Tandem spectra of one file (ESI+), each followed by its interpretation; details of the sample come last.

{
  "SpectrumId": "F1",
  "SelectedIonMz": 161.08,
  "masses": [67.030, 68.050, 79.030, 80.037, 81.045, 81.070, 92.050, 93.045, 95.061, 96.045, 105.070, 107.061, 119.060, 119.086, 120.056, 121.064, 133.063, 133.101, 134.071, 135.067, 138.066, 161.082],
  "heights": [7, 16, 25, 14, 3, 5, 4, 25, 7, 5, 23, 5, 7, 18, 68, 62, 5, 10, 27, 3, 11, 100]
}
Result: By mass alone: 107.061 C6H7N2+, 96.045 C5H6NO+, 95.061 C5H7N2+, 93.045 C5H5N2+, 92.050 C6H6N+, 81.070 C6H9+, 79.030 C4H3N2+, 68.050 C4H6N+, 67.030 C3H3N2+. Observed at 10.3 min.

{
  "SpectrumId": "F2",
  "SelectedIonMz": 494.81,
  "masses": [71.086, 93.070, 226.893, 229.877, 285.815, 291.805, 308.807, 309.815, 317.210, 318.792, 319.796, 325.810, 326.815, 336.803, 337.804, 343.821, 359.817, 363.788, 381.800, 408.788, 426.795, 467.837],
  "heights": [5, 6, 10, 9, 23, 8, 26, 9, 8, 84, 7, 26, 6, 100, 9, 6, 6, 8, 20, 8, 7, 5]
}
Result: Likely inorganic or metal-containing ion. Observed at 10.3 min.

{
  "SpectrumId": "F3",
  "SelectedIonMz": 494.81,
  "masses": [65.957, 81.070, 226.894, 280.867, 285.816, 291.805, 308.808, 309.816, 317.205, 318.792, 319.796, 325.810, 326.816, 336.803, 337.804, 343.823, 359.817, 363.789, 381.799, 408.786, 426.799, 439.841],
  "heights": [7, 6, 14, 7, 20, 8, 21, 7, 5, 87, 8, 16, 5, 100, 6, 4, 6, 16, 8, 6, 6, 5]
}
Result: Likely inorganic or metal-containing ion. Observed at 10.2 min.

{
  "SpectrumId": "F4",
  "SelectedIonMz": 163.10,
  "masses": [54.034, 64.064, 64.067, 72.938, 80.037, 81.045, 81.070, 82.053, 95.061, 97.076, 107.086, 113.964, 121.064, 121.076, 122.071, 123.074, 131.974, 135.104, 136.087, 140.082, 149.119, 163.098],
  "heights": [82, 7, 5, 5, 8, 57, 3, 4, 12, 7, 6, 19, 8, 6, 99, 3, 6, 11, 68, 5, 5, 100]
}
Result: By mass alone: 107.086 C8H11+, 95.061 C5H7N2+, 81.045 C4H5N2+. Observed at 10.4 min.

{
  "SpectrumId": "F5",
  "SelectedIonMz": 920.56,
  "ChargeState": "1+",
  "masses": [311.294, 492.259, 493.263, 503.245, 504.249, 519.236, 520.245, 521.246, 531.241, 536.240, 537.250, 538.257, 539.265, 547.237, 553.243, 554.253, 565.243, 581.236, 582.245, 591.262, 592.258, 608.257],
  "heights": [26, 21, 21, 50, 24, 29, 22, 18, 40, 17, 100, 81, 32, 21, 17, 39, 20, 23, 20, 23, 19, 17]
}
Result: Unknown. Observed at 10.3 min.

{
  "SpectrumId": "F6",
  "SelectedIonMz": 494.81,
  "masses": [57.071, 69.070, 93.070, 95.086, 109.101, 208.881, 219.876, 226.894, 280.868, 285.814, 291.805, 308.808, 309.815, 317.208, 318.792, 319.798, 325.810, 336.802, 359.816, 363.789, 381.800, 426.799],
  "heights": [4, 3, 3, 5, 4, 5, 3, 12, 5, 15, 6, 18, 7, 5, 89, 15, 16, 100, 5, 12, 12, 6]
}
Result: Likely inorganic or metal-containing ion. Observed at 10.4 min.

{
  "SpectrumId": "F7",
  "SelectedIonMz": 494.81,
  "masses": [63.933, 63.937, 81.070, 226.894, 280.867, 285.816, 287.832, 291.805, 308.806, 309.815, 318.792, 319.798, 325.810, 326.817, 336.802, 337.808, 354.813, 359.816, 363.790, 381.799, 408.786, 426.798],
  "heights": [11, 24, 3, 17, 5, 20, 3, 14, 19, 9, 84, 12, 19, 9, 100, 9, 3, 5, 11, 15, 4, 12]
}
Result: Likely inorganic or metal-containing ion. Observed at 10.2 min.

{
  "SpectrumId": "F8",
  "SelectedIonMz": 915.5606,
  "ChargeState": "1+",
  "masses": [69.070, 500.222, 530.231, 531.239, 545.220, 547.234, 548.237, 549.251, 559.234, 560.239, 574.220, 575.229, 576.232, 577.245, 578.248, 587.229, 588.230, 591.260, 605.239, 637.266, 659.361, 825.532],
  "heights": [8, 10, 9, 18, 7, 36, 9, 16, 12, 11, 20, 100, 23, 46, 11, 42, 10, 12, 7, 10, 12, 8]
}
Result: By mass alone: 69.070 C5H9+. Observed at 10.2 min.

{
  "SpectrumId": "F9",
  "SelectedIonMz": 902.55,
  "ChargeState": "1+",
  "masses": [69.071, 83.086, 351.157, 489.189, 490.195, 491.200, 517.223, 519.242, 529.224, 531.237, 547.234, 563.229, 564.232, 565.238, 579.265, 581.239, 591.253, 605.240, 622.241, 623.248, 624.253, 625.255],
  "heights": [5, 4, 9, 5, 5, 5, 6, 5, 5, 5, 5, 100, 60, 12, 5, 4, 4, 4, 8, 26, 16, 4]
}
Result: Tentative composition C55H73N4O7+. The selected precursor is its M+1 isotope peak. Observed at 10.3 min.

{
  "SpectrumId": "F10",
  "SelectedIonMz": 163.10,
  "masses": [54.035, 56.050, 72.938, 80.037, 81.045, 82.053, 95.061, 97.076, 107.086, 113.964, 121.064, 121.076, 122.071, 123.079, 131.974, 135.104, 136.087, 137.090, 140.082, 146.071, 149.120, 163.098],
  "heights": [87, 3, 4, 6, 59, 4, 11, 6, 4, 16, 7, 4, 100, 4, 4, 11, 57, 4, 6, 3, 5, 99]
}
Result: By mass alone: 95.061 C5H7N2+, 81.045 C4H5N2+. Observed at 10.3 min.

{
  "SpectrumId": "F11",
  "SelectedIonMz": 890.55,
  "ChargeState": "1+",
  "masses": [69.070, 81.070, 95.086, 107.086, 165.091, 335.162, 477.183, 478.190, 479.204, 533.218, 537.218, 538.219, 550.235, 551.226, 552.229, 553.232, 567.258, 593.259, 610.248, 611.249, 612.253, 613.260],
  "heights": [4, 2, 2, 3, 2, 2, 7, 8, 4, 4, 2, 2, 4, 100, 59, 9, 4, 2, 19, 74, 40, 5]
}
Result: The ion is C54H73N4O7+. The selected precursor is its M+1 isotope peak. Observed at 10.3 min.

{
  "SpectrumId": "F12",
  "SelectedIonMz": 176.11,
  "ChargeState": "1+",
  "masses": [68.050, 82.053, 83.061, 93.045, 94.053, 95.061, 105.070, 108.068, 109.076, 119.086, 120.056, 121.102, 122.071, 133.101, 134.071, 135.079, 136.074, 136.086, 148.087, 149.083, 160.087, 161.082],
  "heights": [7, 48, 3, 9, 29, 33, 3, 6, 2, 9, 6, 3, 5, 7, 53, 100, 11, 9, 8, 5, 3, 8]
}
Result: No annotation. Observed at 10.3 min.

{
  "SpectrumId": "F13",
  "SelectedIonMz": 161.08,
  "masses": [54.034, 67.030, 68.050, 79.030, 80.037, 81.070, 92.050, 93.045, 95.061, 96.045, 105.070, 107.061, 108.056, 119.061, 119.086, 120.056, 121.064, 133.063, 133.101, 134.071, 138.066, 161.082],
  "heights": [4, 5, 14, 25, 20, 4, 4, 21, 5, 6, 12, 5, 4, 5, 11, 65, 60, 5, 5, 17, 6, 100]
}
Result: By mass alone: 108.056 C5H6N3+, 107.061 C6H7N2+, 96.045 C5H6NO+, 95.061 C5H7N2+, 93.045 C5H5N2+, 92.050 C6H6N+, 81.070 C6H9+, 79.030 C4H3N2+, 68.050 C4H6N+, 54.034 C3H4N+. Observed at 10.3 min.

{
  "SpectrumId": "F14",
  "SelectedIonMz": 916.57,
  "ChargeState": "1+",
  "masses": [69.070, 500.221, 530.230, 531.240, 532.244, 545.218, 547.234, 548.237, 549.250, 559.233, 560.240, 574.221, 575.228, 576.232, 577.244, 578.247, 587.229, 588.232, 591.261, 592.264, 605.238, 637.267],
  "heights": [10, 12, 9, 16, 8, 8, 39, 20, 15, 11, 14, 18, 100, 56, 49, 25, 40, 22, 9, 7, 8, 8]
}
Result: By mass alone: 69.070 C5H9+. Observed at 10.3 min.

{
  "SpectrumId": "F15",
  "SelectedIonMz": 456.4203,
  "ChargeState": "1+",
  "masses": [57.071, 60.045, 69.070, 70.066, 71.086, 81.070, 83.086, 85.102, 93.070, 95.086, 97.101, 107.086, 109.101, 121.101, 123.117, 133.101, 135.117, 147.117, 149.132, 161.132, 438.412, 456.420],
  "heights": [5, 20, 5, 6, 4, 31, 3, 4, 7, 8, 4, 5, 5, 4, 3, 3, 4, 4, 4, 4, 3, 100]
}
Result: By mass alone: 161.132 C12H17+, 149.132 C11H17+, 147.117 C11H15+, 123.117 C9H15+, 109.101 C8H13+, 107.086 C8H11+, 97.101 C7H13+, 95.086 C7H11+, 93.070 C7H9+, 85.102 C6H13+, 83.086 C6H11+, 81.070 C6H9+, 71.086 C5H11+, 70.066 C4H8N+, 69.070 C5H9+. Observed at 10.4 min.

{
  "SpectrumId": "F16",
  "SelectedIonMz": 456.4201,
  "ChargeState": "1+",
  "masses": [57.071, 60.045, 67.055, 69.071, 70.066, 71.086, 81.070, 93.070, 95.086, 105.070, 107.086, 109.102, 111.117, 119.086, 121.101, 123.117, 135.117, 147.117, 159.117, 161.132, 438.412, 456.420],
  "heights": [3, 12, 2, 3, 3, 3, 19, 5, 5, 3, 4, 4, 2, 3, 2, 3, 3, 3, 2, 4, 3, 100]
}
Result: By mass alone: 161.132 C12H17+, 159.117 C12H15+, 147.117 C11H15+, 123.117 C9H15+, 119.086 C9H11+, 111.117 C8H15+, 109.102 C8H13+, 107.086 C8H11+, 105.070 C8H9+, 95.086 C7H11+, 93.070 C7H9+, 81.070 C6H9+, 71.086 C5H11+, 70.066 C4H8N+, 69.071 C5H9+, 67.055 C5H7+. Observed at 10.3 min.

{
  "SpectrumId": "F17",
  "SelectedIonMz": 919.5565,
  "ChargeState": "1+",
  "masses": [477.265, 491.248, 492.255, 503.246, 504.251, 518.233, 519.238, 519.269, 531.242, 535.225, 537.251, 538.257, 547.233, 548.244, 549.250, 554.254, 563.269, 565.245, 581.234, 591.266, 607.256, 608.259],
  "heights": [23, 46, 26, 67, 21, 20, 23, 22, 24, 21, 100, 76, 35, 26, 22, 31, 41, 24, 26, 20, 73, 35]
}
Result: Unknown. Observed at 10.3 min.

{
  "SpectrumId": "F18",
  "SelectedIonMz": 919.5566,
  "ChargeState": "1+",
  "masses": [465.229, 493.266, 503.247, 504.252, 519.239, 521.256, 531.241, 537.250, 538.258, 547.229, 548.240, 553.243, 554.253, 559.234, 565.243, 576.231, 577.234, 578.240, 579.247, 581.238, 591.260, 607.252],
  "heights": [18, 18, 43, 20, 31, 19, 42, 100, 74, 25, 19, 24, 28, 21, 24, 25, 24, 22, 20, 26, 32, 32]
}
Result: No annotation. Observed at 10.3 min.

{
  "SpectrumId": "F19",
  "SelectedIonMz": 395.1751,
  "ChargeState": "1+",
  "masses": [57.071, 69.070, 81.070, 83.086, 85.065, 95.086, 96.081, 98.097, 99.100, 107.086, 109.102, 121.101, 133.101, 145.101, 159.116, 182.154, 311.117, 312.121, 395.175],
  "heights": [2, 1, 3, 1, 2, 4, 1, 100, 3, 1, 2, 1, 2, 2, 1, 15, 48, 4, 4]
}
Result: By mass alone: 98.097 C6H12N+. Observed at 10.3 min.

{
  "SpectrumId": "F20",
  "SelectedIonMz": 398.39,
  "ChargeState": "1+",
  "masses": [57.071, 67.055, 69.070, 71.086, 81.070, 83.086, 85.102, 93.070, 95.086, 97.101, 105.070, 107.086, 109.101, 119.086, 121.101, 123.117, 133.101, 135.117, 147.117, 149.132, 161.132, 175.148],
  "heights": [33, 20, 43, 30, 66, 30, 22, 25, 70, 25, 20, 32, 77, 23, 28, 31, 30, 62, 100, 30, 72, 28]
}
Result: By mass alone: 161.132 C12H17+, 149.132 C11H17+, 147.117 C11H15+, 123.117 C9H15+, 119.086 C9H11+, 109.101 C8H13+, 107.086 C8H11+, 105.070 C8H9+, 97.101 C7H13+, 95.086 C7H11+, 93.070 C7H9+, 85.102 C6H13+, 83.086 C6H11+, 81.070 C6H9+, 71.086 C5H11+, 69.070 C5H9+, 67.055 C5H7+. Observed at 10.4 min.

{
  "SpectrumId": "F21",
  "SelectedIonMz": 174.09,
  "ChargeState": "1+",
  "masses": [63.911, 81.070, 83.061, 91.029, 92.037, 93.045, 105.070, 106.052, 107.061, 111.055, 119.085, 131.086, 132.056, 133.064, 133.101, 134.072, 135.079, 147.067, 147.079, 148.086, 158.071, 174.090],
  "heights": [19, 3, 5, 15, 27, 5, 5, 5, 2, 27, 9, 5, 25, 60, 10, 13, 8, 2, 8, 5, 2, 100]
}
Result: By mass alone: 134.072 C7H8N3+, 132.056 C7H6N3+, 131.086 C10H11+, 119.085 C9H11+, 105.070 C8H9+. Observed at 10.3 min.

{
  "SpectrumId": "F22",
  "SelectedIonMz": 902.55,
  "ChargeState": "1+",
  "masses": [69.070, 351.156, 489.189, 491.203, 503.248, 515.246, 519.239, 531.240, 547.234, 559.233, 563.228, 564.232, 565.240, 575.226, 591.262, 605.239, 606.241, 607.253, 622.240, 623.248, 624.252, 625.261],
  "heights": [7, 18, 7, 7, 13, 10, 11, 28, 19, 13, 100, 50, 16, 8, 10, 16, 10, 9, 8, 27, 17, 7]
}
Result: Tentatively C=Cc1c(C)c2cc3nc(c4c5[nH]c(cc6nc(cc1[nH]2)C(C=O)=C6CC)c(C)c5C(=O)C4(O)C(=O)OC)C(CCC(=O)OCC=C(C)CCCC(C)CCCC(C)CCCC(C)C)C3C or a related isomer (C55H72N4O7, [M+H]+). The selected precursor is its M+1 isotope peak. Observed at 10.4 min.

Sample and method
Organism: Euphorbiaceae
MS platform: Q-Exactive Plus
Preparation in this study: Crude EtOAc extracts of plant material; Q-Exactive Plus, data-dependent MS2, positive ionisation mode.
Extract: ethyl acetate
Setting: New Caledonia
Material: plant crude extract
Method: Q-Exactive Plus, ddMS2, positive mode
Dataset: New Caledonian Euphorbiaceae part1
Repository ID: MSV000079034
